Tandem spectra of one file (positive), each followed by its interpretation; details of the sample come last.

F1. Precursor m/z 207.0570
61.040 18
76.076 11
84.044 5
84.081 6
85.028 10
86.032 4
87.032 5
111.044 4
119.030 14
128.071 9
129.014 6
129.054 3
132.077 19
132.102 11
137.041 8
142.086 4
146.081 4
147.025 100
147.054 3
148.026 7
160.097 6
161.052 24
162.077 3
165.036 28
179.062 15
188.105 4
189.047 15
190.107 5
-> Mass differences fit H2O to 189.047, CO to 179.062, CH2O2 to 161.052. By mass alone: 128.071 C6H10NO2+. Eluted at 0.3 min.

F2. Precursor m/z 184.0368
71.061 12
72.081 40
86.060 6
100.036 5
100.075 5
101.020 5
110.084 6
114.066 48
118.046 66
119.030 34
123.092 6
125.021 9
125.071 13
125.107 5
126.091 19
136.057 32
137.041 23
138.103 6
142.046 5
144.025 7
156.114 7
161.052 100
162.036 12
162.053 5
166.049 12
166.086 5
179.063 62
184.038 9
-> The ion is C6H11KNO3+. Another ion of the same compound would help confirm this. Much of the strong signal is not assigned to this ion. Eluted at 0.3 min.

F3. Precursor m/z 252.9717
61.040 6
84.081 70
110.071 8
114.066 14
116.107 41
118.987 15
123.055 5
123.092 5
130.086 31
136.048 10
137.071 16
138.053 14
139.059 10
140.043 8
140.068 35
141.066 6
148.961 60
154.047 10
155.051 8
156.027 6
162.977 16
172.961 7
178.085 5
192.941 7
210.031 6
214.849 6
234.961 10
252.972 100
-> Mass differences fit H2O to 234.961. Eluted at 0.3 min.

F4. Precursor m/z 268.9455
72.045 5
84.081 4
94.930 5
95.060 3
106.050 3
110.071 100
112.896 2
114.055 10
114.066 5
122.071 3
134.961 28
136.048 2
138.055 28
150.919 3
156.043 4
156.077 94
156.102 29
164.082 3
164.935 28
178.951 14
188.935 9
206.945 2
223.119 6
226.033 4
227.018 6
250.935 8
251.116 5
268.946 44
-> Unknown. Eluted at 0.3 min.

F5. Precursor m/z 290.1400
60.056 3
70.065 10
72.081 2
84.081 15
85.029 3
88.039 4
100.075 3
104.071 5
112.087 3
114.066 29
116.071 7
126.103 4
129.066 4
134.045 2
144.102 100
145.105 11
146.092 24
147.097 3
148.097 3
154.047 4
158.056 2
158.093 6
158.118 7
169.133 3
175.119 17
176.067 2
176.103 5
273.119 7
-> By mass alone: 158.118 C8H16NO2+, 144.102 C7H14NO2+, 116.071 C5H10NO2+, 104.071 C4H10NO2+, 84.081 C5H10N+, 70.065 C4H8N+. Eluted at 0.3 min.

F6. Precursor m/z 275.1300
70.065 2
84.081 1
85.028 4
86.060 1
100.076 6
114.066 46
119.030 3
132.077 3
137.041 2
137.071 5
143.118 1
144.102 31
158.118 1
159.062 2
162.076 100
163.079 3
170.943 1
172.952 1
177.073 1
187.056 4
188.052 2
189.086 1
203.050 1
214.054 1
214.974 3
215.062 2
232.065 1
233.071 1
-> By mass alone: 114.066 C4H8N3O+. Eluted at 0.3 min.

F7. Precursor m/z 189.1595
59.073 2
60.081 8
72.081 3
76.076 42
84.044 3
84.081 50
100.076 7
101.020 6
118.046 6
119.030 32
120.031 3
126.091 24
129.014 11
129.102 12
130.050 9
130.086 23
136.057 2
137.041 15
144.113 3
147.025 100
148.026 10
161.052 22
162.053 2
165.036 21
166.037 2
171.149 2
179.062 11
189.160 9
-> The ion is C9H21N2O2+. Much of the strong signal is not assigned to this ion. Eluted at 0.3 min.

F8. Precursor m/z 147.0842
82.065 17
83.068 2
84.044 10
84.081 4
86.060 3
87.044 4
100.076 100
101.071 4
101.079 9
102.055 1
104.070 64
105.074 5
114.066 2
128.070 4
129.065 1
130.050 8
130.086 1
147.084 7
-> Ion C6H12NO3+, likely [M+H]+ of C6H11NO3; structure open. What was isolated is the M+1 isotope of that ion. Eluted at 0.3 min.

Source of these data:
Organism or sample type: Homo sapiens
Instrument: Q Exactive
Preparation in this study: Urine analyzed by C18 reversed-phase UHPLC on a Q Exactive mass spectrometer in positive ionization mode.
Clinical group: type 1 diabetes
Material: urine
Method: C18 RP-UHPLC positive mode, Q Exactive
Title: SEED Grants - - Urine
Keywords: GNPS, Urine, SEED Grants, Metabolomics
